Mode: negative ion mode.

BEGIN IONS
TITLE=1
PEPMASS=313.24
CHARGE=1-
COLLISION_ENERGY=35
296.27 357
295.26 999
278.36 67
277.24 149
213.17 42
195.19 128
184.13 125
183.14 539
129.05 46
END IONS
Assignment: Ion formula probably C18H33O4-. The call may need more than this one scan. tR 77.9 min.

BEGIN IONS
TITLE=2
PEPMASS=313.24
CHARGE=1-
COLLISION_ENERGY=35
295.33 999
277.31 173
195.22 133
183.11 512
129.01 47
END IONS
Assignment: Ion formula probably C18H33O4-. The call may need more than this one scan. tR 78.2 min.

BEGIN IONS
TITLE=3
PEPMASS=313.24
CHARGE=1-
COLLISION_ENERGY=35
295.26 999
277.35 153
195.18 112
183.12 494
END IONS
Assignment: Ion formula probably C18H33O4-. The call may need more than this one scan. tR 78.2 min.

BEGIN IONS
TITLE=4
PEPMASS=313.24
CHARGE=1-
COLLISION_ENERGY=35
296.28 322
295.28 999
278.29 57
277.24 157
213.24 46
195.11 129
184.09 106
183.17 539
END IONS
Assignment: Ion formula probably C18H33O4-. The call may need more than this one scan. tR 78.3 min.

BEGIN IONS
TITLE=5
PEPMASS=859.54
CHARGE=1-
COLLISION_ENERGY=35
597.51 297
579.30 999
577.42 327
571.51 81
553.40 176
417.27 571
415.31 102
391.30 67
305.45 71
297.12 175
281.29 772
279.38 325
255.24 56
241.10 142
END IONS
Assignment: Ion formula probably C45H80O13P-. The call may need more than this one scan. tR 78.5 min.

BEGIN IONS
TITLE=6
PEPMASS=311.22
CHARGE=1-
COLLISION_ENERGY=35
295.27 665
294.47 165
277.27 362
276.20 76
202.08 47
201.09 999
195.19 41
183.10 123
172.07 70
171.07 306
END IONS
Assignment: Ion formula probably C18H31O4-. The call may need more than this one scan. tR 78.6 min.

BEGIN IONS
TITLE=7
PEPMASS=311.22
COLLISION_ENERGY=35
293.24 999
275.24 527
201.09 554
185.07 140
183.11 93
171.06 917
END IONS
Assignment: Ion formula probably C18H31O4-. The call may need more than this one scan. tR 78.7 min.

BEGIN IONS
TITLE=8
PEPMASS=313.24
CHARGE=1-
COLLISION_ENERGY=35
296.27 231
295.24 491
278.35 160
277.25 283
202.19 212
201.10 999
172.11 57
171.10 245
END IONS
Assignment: Ion formula probably C18H33O4-. The call may need more than this one scan. tR 78.9 min.

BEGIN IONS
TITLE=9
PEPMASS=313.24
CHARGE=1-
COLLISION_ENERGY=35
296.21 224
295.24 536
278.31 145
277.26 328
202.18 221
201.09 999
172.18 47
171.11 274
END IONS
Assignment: Ion formula probably C18H33O4-. The call may need more than this one scan. tR 78.9 min.

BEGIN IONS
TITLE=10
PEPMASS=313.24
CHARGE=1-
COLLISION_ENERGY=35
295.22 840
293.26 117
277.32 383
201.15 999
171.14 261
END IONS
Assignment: Ion formula probably C18H33O4-. The call may need more than this one scan. tR 79.0 min.

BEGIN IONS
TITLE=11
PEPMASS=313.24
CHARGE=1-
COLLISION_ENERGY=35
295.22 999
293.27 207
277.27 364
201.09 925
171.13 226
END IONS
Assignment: Ion formula probably C18H33O4-. The call may need more than this one scan. tR 79.1 min.

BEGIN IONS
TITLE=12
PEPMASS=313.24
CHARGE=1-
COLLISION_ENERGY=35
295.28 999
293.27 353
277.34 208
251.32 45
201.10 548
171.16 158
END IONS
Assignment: Ion formula probably C18H33O4-. The call may need more than this one scan. tR 79.1 min.

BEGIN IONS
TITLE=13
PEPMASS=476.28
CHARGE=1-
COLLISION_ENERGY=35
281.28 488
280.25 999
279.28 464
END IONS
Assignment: Ion formula probably C23H43NO7P-. The call may need more than this one scan. tR 79.2 min.

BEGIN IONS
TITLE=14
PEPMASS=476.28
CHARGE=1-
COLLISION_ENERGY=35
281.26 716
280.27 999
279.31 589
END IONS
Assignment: Ion formula probably C23H43NO7P-. The call may need more than this one scan. tR 79.2 min.

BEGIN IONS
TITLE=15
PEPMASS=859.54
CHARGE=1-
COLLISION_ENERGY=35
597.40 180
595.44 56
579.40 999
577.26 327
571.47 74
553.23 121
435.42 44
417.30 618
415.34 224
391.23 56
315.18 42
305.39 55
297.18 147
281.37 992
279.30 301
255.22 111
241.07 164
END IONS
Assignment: Ion formula probably C45H80O13P-. The call may need more than this one scan. tR 79.4 min.

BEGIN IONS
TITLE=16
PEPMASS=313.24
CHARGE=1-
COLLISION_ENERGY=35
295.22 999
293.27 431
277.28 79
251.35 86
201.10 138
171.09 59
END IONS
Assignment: Ion formula probably C18H33O4-. The call may need more than this one scan. tR 79.5 min.

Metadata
Listed for the study as a whole: food metagenome, blank sample
Mass spectrometer: LTQ-FT (Thermo Fisher Scientific)
Sample: food: Bread; organism: food metagenome
Title: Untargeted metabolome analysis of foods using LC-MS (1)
